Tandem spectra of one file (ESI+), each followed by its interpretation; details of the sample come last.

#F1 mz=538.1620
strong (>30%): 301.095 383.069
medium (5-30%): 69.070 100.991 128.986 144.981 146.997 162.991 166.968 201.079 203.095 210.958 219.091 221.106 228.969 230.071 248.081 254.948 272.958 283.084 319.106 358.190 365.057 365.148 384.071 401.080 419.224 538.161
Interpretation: Low-mass fragments fit 69.070 C5H9+. Formula: undetermined. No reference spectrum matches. Eluted at 2.2 min.

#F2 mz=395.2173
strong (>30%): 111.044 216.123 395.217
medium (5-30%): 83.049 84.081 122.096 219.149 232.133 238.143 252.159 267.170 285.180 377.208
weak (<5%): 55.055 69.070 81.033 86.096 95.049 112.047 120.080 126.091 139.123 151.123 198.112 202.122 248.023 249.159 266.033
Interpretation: Ion C20H31N2O6+, likely [M+H]+ of C20H30N2O6; structure open. (p = 0.89). Eluted at 2.2 min.
Peak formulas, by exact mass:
- 395.217 = precursor
- 377.208 = C20H29N2O5+ loss of H2O
- 285.180 = C14H25N2O4+ loss of C6H6O2
- 267.170 = C14H23N2O3+ loss of C6H8O3
- 252.159 = C14H22NO3+ loss of C6H9NO3
- 238.143 = C13H20NO3+ loss of C7H11NO3
- 232.133 = C14H18NO2+ loss of C6H13NO4
- 219.149 = C13H19N2O+ loss of C7H12O5
- 216.123 = C10H18NO4+ loss of C10H13NO2
- 202.122 = C13H16NO+ loss of C7H15NO5
- 122.096 = C8H12N+
- 120.080 = C8H10N+
- 111.044 = C6H7O2+
- 84.081 = C5H10N+
- 83.049 = C5H7O+

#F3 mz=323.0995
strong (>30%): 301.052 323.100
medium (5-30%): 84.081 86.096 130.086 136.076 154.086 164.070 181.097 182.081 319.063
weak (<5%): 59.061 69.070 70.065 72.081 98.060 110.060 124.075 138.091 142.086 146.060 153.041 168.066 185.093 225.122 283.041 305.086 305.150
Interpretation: Losses from the precursor: C2H8NO4P to 182.081. Low-mass fragments fit 168.066 C8H10NO3+, 136.076 C8H10NO+, 130.086 C6H12NO2+, 110.060 C6H8NO+, 98.060 C5H8NO+, 86.096 C5H12N+, 84.081 C5H10N+, 72.081 C4H10N+, 70.065 C4H8N+, 69.070 C5H9+, 59.061 C2H7N2+. Commonly read as 136.076 (tyrosine immonium), 86.096 (leucine or isoleucine immonium), 84.081 (lysine or pipecolate immonium), though other structures fit. Formula: undetermined. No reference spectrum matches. Eluted at 2.2 min.

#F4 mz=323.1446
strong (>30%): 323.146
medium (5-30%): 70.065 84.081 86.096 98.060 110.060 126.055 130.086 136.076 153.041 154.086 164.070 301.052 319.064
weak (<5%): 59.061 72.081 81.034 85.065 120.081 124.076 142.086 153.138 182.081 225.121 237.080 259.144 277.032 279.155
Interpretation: Losses from the precursor: CO2 to 279.155. Low-mass fragments fit 142.086 C7H12NO2+, 130.086 C6H12NO2+, 120.081 C8H10N+, 110.060 C6H8NO+, 98.060 C5H8NO+, 86.096 C5H12N+, 85.065 C5H9O+, 84.081 C5H10N+, 81.034 C5H5O+, 72.081 C4H10N+, 70.065 C4H8N+, 59.061 C2H7N2+. Commonly read as 86.096 (leucine or isoleucine immonium), 84.081 (lysine or pipecolate immonium), 70.065 (proline immonium), though other structures fit. Tentative formulas, best first: C12H23N2O8+, score 0.41. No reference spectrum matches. Eluted at 2.2 min.

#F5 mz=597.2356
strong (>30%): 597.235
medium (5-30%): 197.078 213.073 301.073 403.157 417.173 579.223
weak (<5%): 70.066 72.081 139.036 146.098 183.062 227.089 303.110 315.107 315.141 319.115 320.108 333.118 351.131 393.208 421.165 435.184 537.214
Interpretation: Ion formula probably C23H42NaO16+. This ion alone may not settle the call. (p = 0.65). Eluted at 2.2 min.
Peak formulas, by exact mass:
- 597.235 = precursor
- 579.223 = C23H40NaO15+ loss of H2O
- 537.214 = C21H38NaO14+ loss of C2H4O2
- 435.184 = C17H32NaO11+ loss of C6H10O5
- 417.173 = C17H30NaO10+ loss of C6H12O6
- 403.157 = C16H28NaO10+ loss of C7H14O6
- 393.208 = C16H34NaO9+
- 333.118 = C14H21O9+
- 315.141 = C13H24NaO7+
- 315.107 = C14H19O8+
- 227.089 = C9H16NaO5+
- 213.073 = C8H14NaO5+
- 197.078 = C8H14NaO4+
- 139.036 = C5H8NaO3+

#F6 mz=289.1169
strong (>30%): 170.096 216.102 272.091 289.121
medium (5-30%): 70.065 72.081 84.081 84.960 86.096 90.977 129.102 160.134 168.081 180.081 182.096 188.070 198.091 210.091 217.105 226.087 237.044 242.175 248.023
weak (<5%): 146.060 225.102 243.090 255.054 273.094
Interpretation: [M+H]+ of C15H16N2O4; best candidate, uncertain: O=C(O)CCC1NC(C(=O)O)Cc2c1[nH]c1ccccc21. Class: Harmala alkaloids. (p = 0.56). Eluted at 2.3 min.
Chance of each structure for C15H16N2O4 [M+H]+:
- O=C(O)CCC1NC(C(=O)O)Cc2c1[nH]c1ccccc21, p=0.56
- O=C(O)CCC1(C(=O)O)NCCc2c1[nH]c1ccccc21, p=0.04
- something else, p=0.40
Peak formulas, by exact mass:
- 289.121 = precursor
- 272.091 = C15H14NO4+ loss of NH3
- 226.087 = C14H12NO2+ loss of CH5NO2
- 225.102 = C14H13N2O+ loss of CH2O2 + H2O
- 216.102 = C13H14NO2+ loss of C2H3NO2
- 210.091 = C14H12NO+ loss of CH5NO3
- 198.091 = C13H12NO+ loss of C2H5NO3
- 188.070 = C11H10NO2+ loss of C4H7NO2
- 182.096 = C13H12N+ loss of C2H5NO4
- 180.081 = C13H10N+ loss of C2H7NO4
- 170.096 = C12H12N+ loss of C3H5NO4
- 168.081 = C12H10N+ loss of C3H7NO4
- 146.060 = C9H8NO+ loss of C6H9NO3
- 86.096 = C5H12N+
- 84.081 = C5H10N+
- 72.081 = C4H10N+
- 70.065 = C4H8N+

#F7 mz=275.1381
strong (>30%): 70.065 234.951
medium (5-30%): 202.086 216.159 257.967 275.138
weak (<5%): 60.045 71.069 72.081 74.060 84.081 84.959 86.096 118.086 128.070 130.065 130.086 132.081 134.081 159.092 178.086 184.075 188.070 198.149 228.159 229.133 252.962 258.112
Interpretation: Ion formula probably C15H19N2O3+. (p = 0.51). Eluted at 2.3 min.
Chance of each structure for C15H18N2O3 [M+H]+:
- O=C(O)C1Cc2ccccc2CN1C(=O)C1CCCN1, p=0.32
- something else, p=0.68
Peak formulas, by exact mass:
- 275.138 = precursor
- 202.086 = C12H12NO2+ loss of C3H7NO
- 159.092 = C10H11N2+ loss of C5H8O3
- 70.065 = C4H8N+

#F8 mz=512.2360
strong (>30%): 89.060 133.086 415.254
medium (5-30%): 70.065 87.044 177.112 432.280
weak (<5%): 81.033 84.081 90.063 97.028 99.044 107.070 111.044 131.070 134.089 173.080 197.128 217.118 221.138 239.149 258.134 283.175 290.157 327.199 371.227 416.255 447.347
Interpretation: Likely O=S(=O)(O)OCCOCCOCCOCCOCCOCCOCCOCCOCCO (C18H38O13S, [M+NH4]+). Class: Organic sulfuric acids and derivatives. (p = 0.71). Eluted at 2.3 min.
Chance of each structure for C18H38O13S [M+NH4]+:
- O=S(=O)(O)OCCOCCOCCOCCOCCOCCOCCOCCOCCO, p=0.71
- something else, p=0.29
Peak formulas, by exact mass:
- 415.254 = C18H39O10+ (piece *OCCOCCOCCOCCOCCOCCOCCOCCOCCO)
- 177.112 = C8H17O4+ (piece *CCOCCOCCOCCO)
- 133.086 = C6H13O3+ (piece *CCOCCOCCO)
- 89.060 = C4H9O2+ (piece *CCOCCO)
- 87.044 = C4H7O2+

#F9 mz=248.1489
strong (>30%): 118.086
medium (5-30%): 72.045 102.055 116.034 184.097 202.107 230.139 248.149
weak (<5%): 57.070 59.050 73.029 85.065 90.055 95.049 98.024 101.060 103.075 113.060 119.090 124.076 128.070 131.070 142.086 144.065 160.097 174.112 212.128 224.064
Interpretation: Likely CCOC(=O)CCNC(=O)C(O)C(C)(C)CO (C11H21NO5, [M+H]+). (p = 0.74). Eluted at 2.4 min.
Chance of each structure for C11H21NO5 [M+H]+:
- CCOC(=O)CCNC(=O)C(O)C(C)(C)CO, p=0.74
- something else, p=0.26
Peak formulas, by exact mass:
- 248.149 = precursor
- 230.139 = C11H20NO4+ loss of H2O
- 202.107 = C9H16NO4+ loss of C2H6O
- 184.097 = C9H14NO3+ loss of C2H8O2
- 124.076 = C7H10NO+ loss of C4H12O4
- 118.086 = C5H12NO2+ (piece *NCCC(=O)OCC)
- 116.034 = C4H6NO3+ loss of C7H16O2
- 102.055 = C4H8NO2+ loss of C7H14O3
- 85.065 = C5H9O+ loss of C6H13NO4
- 72.045 = C3H6NO+ loss of C8H16O4

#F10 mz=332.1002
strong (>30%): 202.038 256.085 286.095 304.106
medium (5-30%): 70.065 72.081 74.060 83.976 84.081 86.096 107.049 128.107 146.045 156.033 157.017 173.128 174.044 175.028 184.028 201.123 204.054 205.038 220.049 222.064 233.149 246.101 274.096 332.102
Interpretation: Losses from the precursor: CO to 304.106, CH2O2 to 286.095, C3H2O3 to 246.101. Low-mass fragments fit 128.107 C7H14NO+, 107.049 C7H7O+, 86.096 C5H12N+, 84.081 C5H10N+, 74.060 C3H8NO+, 72.081 C4H10N+, 70.065 C4H8N+. Commonly read as 86.096 (leucine or isoleucine immonium), though other structures fit. Tentative formulas, best first: C13H19ClN3O5+, score 0.12. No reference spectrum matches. Eluted at 2.4 min.

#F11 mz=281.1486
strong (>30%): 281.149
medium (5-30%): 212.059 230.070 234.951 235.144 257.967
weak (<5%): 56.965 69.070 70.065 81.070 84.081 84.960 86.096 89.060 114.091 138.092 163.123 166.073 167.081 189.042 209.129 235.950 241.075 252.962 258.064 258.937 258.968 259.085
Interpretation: Losses from the precursor: CH2O2 to 235.144. Low-mass fragments fit 163.123 C10H15N2+, 138.092 C8H12NO+, 89.060 C4H9O2+, 86.096 C5H12N+, 84.081 C5H10N+, 81.070 C6H9+, 70.065 C4H8N+, 69.070 C5H9+. Commonly read as 86.096 (leucine or isoleucine immonium), though other structures fit. Formula: undetermined. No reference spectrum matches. Eluted at 2.4 min.

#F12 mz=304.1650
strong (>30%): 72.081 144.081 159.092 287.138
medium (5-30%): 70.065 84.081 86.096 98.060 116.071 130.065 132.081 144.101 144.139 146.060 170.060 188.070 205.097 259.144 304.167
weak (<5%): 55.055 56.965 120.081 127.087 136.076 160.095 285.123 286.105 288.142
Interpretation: [M+H]+ of C16H21N3O3; probably Val-trp, CC(C)C(N)C(=O)NC(Cc1c[nH]c2ccccc12)C(=O)O or a near isomer. Class: Carboxylic acids and derivatives. (p = 0.73). Eluted at 2.4 min.
Chance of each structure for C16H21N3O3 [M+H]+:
- Val-trp, CC(C)C(N)C(=O)NC(Cc1c[nH]c2ccccc12)C(=O)O, p=0.73
- tryptophylvaline, CC(C)C(NC(=O)C(N)Cc1c[nH]c2ccccc12)C(=O)O, p=0.04
- 2-(2-aminopentanoylamino)-3-(1H-indol-3-yl)propanoic acid, CCCC(N)C(=O)NC(Cc1c[nH]c2ccccc12)C(=O)O, p=0.03
- something else, p=0.20
Peak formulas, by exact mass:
- 304.167 = precursor
- 287.138 = C16H19N2O3+ loss of NH3
- 259.144 = C15H19N2O2+ loss of CH3NO
- 205.097 = C11H13N2O2+ loss of C5H9NO
- 188.070 = C11H10NO2+ loss of C5H12N2O
- 170.060 = C11H8NO+ loss of C5H14N2O2
- 159.092 = C10H11N2+ loss of C6H11NO3
- 146.060 = C9H8NO+ loss of C7H14N2O2
- 144.139 = C8H18NO+ loss of C8H4N2O2
- 144.081 = C10H10N+ loss of C6H12N2O3
- 132.081 = C9H10N+ loss of C7H12N2O3
- 130.065 = C9H8N+ loss of C7H14N2O3
- 120.081 = C8H10N+ loss of C8H12N2O3
- 116.071 = C5H10NO2+ loss of C11H12N2O
- 98.060 = C5H8NO+
- 86.096 = C5H12N+
- 84.081 = C5H10N+
- 72.081 = C4H10N+
- 70.065 = C4H8N+

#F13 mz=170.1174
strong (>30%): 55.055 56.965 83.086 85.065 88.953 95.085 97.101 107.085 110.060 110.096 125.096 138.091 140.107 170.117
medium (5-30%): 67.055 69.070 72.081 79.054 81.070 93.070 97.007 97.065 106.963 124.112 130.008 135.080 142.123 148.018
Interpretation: Ion C9H16NO2+, likely [M+H]+ of C9H15NO2; structure open. (p = 0.80). Eluted at 2.4 min.
Peak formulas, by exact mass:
- 170.117 = precursor
- 142.123 = C8H16NO+ loss of CO
- 140.107 = C8H14NO+ loss of CH2O
- 138.091 = C8H12NO+ loss of CH4O
- 135.080 = C9H11O+ loss of H2O + NH3
- 125.096 = C8H13O+ loss of CH3NO
- 124.112 = C8H14N+ loss of CH2O2
- 110.096 = C7H12N+ loss of C2H4O2
- 110.060 = C6H8NO+ loss of C3H8O
- 107.085 = C8H11+ loss of CH5NO2
- 97.101 = C7H13+ loss of C2H3NO2
- 97.065 = C6H9O+ loss of C3H7NO
- 95.085 = C7H11+ loss of C2H5NO2
- 93.070 = C7H9+ loss of C2H7NO2
- 85.065 = C5H9O+ loss of C4H7NO
- 83.086 = C6H11+ loss of C3H5NO2
- 81.070 = C6H9+ loss of C3H7NO2
- 79.054 = C6H7+ loss of C3H9NO2
- 72.081 = C4H10N+ loss of C5H6O2
- 69.070 = C5H9+ loss of C4H7NO2
- 67.055 = C5H7+ loss of C4H9NO2
- 55.055 = C4H7+ loss of C5H9NO2

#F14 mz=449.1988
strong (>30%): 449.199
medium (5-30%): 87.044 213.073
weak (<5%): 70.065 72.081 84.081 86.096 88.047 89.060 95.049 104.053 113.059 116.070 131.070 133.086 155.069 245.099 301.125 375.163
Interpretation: Low-mass fragments fit 116.070 C5H10NO2+, 95.049 C6H7O+, 89.060 C4H9O2+, 87.044 C4H7O2+, 86.096 C5H12N+, 84.081 C5H10N+, 72.081 C4H10N+, 70.065 C4H8N+. Commonly read as 89.060 (polyethylene glycol unit), 70.065 (proline immonium), though other structures fit. Formula: undetermined. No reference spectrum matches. Eluted at 2.5 min.

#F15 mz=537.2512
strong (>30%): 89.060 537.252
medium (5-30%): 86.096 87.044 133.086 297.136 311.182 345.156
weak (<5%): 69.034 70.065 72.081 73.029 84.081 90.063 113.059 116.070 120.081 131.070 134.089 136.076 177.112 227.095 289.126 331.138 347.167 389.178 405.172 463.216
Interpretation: Low-mass fragments fit 136.076 C8H10NO+, 120.081 C8H10N+, 89.060 C4H9O2+, 87.044 C4H7O2+, 86.096 C5H12N+, 84.081 C5H10N+. Commonly read as 89.060 (polyethylene glycol unit), though other structures fit. Formula: undetermined. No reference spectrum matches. Eluted at 2.5 min.

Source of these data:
Source: Homo sapiens
Mass spectrometer: Q Exactive
Study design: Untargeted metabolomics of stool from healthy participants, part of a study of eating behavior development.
Extract: ethanol-water (9:1)
Material: stool
Method: C18 RP-UHPLC, Q Exactive, positive mode
Clinical group: healthy
Dataset: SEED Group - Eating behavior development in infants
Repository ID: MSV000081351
